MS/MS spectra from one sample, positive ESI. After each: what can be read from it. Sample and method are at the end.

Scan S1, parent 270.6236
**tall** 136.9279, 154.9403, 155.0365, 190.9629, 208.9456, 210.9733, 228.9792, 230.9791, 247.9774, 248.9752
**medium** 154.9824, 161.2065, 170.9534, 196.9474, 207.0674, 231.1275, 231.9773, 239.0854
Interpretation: Reads as inorganic or metal-containing ion. tR 4.1 min.

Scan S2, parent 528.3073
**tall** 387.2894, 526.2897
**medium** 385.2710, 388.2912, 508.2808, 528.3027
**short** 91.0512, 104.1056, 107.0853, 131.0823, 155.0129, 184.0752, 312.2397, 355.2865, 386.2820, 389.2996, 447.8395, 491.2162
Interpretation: Best ion formula, uncertain: C27H47NO7P+. Class: Glycerophospholipids. tR 4.2 min.
Assigned peaks: 104.1056 = C5H14NO+; 107.0853 = C8H11+; 184.0752 = C12H10NO+; 386.2820 = C21H41NO3P+ loss of C6H6O4; 387.2894 = C25H39O3+ loss of C2H8NO4P; 528.3027 = C27H47NO7P+ precursor

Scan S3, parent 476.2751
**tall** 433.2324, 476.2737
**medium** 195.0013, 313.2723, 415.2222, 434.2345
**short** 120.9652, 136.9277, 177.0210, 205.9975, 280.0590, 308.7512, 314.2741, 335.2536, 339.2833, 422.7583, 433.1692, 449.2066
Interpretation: Likely the lipid LPE 16:0 (C21H44NO7P, [M+Na]+). tR 4.4 min.
Assigned peaks: 195.0013 = C3H9NaO6P+; 313.2723 = C19H37O3+ loss of C2H7NNaO4P; 335.2536 = C19H36NaO3+ loss of C2H8NO4P; 415.2222 = C19H37NaO6P+ loss of C2H7NO; 433.2324 = C19H39NaO7P+ loss of C2H5N; 476.2737 = C21H44NNaO7P+ precursor

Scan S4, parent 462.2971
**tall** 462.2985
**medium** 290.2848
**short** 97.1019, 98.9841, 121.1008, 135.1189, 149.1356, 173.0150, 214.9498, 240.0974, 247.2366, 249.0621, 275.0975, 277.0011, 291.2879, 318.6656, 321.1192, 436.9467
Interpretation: Low-mass fragments fit 121.1008 C9H13+. No confident formula. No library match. tR 4.3 min.

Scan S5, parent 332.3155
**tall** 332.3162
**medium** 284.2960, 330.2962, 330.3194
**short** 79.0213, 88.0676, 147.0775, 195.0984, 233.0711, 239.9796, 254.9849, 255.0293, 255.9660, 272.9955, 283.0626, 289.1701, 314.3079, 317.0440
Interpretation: Best ion formula, uncertain: C19H42NO3+. This scan alone may not settle the call. tR 4.1 min.

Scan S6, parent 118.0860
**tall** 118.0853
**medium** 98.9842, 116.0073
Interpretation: The ion is C5H12NO2+. This scan alone may not settle the call. tR 4.3 min.

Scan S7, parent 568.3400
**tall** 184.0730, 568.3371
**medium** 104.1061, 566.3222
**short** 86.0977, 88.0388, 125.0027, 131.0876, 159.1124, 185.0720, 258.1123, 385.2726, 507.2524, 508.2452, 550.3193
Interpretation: Likely the lipid LPC 22:6 (C30H50NO7P, [M+H]+). tR 4.2 min.
Assigned peaks: 104.1061 = C5H14NO+; 184.0730 = C5H15NO4P+; 258.1123 = C15H16NO3+; 385.2726 = C25H37O3+ loss of C5H14NO4P; 568.3371 = C30H51NO7P+ precursor

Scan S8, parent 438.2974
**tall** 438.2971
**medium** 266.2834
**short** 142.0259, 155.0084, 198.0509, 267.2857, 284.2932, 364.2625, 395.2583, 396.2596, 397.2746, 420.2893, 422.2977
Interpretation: Tentatively the lipid LPE O-16:1 (C21H44NO6P, [M+H]+). This scan alone may not settle the call. tR 4.7 min.
Assigned peaks: 142.0259 = C2H9NO4P+; 198.0509 = C5H13NO5P+; 266.2834 = C18H36N+ loss of C3H9O6P; 284.2932 = C18H38NO+ loss of C3H7O5P; 438.2971 = C21H45NO6P+ precursor

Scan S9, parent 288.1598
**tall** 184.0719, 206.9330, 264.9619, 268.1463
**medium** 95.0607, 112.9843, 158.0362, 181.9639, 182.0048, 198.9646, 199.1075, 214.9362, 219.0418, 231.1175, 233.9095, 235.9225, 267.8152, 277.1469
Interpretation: Low-mass fragments fit 95.0607 C5H7N2+. No confident formula. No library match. tR 4.3 min.

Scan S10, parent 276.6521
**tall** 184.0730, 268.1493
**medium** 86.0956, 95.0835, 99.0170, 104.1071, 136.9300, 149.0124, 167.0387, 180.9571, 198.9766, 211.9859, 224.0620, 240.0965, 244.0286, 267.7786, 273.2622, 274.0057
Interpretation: No confident formula. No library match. tR 4.4 min.

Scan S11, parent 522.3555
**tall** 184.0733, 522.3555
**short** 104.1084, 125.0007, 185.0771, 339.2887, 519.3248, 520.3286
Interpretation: The ion is C26H53NO7P+. Class: Glycerophospholipids. This scan alone may not settle the call. tR 4.6 min.
Assigned peaks: 184.0733 = C5H15NO4P+; 339.2887 = C21H39O3+ loss of C5H14NO4P; 522.3555 = C26H53NO7P+ precursor

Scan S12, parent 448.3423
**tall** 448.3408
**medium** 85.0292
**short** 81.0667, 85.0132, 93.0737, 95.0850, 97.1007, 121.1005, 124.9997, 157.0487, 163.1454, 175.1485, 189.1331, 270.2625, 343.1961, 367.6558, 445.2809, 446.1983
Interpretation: Best ion formula, uncertain: C27H46NO4+. tR 4.6 min.

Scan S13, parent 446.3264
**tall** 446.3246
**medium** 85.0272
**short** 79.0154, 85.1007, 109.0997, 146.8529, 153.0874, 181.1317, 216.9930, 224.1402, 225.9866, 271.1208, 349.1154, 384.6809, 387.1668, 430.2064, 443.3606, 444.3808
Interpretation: Best ion formula, uncertain: C27H44NO4+. tR 4.2 min.

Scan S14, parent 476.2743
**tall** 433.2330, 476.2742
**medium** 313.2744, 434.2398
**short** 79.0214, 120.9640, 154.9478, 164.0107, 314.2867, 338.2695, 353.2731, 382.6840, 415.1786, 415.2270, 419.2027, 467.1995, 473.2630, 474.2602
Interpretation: Likely the lipid LPE 16:0 (C21H44NO7P, [M+Na]+). tR 4.4 min.
Assigned peaks: 433.2330 = C19H39NaO7P+ loss of C2H5N; 476.2742 = C21H44NNaO7P+ precursor

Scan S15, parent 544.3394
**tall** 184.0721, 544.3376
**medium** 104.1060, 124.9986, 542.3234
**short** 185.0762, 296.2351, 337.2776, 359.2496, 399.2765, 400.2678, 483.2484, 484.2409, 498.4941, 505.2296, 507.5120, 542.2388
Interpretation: Tentatively the lipid LPC 20:4 (C28H50NO7P, [M+H]+). tR 4.2 min.
Assigned peaks: 104.1060 = C5H14NO+; 124.9986 = C2H6O4P+; 184.0721 = C5H15NO4P+; 544.3376 = C28H51NO7P+ precursor

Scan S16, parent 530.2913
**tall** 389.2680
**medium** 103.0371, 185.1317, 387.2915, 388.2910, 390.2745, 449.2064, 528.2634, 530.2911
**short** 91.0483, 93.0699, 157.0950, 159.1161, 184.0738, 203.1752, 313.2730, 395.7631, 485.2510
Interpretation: Low-mass fragments fit 159.1161 C12H15+, 93.0699 C7H9+. No confident formula. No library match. tR 4.4 min.

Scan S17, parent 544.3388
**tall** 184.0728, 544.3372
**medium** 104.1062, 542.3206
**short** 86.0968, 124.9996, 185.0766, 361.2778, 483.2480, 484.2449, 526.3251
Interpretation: Tentatively the lipid LPC 20:4 (C28H50NO7P, [M+H]+). tR 4.2 min.
Assigned peaks: 86.0968 = C5H12N+; 104.1062 = C5H14NO+; 124.9996 = C2H6O4P+; 184.0728 = C5H15NO4P+; 526.3251 = C28H49NO6P+ loss of H2O; 544.3372 = C28H51NO7P+ precursor

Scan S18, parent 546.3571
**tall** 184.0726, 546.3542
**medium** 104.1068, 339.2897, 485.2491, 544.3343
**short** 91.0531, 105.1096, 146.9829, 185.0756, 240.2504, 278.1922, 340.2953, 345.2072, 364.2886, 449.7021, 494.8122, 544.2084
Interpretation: Best ion formula, uncertain: C28H53NO7P+. Class: Glycerophospholipids. tR 4.5 min.
Assigned peaks: 91.0531 = C7H7+; 104.1068 = C5H14NO+; 146.9829 = C4H4O4P+; 184.0726 = C5H15NO4P+; 339.2897 = C21H39O3+; 546.3542 = C28H53NO7P+ precursor

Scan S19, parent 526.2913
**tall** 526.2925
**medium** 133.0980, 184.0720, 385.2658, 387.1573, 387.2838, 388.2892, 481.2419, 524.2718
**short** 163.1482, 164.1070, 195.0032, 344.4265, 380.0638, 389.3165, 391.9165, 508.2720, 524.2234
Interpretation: Best ion formula, uncertain: C27H45NO7P+. This scan alone may not settle the call. tR 4.3 min.

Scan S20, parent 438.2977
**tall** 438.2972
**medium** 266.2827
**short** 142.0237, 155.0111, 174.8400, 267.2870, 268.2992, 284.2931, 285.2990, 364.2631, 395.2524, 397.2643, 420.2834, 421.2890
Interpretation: Tentatively the lipid LPE O-16:1 (C21H44NO6P, [M+H]+). This scan alone may not settle the call. tR 4.7 min.
Assigned peaks: 266.2827 = C18H36N+ loss of C3H9O6P; 284.2931 = C18H38NO+ loss of C3H7O5P; 395.2524 = C19H40O6P+ loss of C2H5N; 420.2834 = C21H43NO5P+ loss of H2O; 438.2972 = C21H45NO6P+ precursor

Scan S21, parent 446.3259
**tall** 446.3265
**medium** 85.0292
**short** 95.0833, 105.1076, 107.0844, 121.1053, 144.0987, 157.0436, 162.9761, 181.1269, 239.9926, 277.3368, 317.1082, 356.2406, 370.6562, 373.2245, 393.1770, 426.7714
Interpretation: Best ion formula, uncertain: C27H44NO4+. tR 4.1 min.

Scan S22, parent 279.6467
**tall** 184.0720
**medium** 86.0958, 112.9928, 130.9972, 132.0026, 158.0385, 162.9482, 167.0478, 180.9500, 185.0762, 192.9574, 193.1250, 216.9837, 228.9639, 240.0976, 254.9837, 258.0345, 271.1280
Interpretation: No confident formula. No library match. tR 4.2 min.

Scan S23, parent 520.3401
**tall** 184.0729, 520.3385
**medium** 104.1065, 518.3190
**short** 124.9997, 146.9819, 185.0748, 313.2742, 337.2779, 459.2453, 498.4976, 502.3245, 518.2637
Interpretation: Tentatively the lipid LPC 18:2 (C26H50NO7P, [M+H]+). This scan alone may not settle the call. tR 4.3 min.
Assigned peaks: 104.1065 = C5H14NO+; 124.9997 = C2H6O4P+; 184.0729 = C5H15NO4P+; 502.3245 = C26H49NO6P+ loss of H2O; 520.3385 = C26H51NO7P+ precursor

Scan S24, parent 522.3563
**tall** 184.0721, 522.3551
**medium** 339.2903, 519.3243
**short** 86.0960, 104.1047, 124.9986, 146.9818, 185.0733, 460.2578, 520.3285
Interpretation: The ion is C26H53NO7P+. Class: Glycerophospholipids. This scan alone may not settle the call. tR 4.6 min.
Assigned peaks: 184.0721 = C5H15NO4P+; 339.2903 = C24H37N+•; 522.3551 = C26H53NO7P+ precursor

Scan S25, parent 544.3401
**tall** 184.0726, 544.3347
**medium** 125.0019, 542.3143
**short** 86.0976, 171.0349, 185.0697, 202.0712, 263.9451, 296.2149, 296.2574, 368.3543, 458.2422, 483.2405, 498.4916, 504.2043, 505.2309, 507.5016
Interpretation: Tentatively the lipid LPC 20:4 (C28H50NO7P, [M+H]+). tR 4.1 min.
Assigned peaks: 184.0726 = C5H15NO4P+; 296.2574 = C18H34NO2+; 544.3347 = C28H51NO7P+ precursor

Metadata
Organism or sample type: Mus musculus
Mass spectrometer: maXis
Data set: CalTech murine model autism study
Accession: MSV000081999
